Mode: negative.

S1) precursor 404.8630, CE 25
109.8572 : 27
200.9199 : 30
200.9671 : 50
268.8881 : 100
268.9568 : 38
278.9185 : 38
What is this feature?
Reads as inorganic or metal-containing ion. Confidence 0.80. The spectrum may be mixed. Retention 25 s.

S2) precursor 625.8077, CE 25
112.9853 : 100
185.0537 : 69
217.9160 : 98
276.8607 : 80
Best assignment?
Reads as inorganic or metal-containing ion. Confidence 0.65. Retention 22 s.

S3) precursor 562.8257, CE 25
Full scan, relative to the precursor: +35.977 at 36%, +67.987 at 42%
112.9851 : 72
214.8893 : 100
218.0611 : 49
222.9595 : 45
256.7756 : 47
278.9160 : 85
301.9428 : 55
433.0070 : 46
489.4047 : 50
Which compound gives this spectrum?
Reads as inorganic or metal-containing ion. Confidence 0.65. Retention 24 s.

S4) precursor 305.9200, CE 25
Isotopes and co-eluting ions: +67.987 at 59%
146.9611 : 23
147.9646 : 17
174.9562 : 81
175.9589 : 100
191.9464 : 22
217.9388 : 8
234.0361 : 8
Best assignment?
Reads as inorganic or metal-containing ion. Confidence 0.80. Retention 30 s.

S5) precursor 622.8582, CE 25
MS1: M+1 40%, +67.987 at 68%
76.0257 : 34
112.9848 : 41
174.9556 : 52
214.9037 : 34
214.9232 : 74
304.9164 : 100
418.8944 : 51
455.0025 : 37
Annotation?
Reads as inorganic or metal-containing ion. Confidence 0.65. Retention 44 s.

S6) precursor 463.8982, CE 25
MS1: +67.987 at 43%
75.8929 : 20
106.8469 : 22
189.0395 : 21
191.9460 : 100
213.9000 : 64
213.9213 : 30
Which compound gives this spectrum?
Reads as inorganic or metal-containing ion. Confidence 0.65. Retention 28 s.

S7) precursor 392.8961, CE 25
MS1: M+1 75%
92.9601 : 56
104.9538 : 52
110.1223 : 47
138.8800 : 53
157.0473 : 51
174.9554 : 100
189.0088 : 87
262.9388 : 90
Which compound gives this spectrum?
Reads as inorganic or metal-containing ion. Confidence 0.65. Retention 44 s.

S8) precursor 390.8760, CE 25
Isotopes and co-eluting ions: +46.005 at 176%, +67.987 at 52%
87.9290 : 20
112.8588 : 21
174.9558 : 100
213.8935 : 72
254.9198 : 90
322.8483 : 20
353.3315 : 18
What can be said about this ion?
Reads as inorganic or metal-containing ion. Confidence 0.65. Retention 23 s.

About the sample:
Organism or sample type: Homo sapiens
MS platform: ABI Sciex 6600 TripleTOF
Run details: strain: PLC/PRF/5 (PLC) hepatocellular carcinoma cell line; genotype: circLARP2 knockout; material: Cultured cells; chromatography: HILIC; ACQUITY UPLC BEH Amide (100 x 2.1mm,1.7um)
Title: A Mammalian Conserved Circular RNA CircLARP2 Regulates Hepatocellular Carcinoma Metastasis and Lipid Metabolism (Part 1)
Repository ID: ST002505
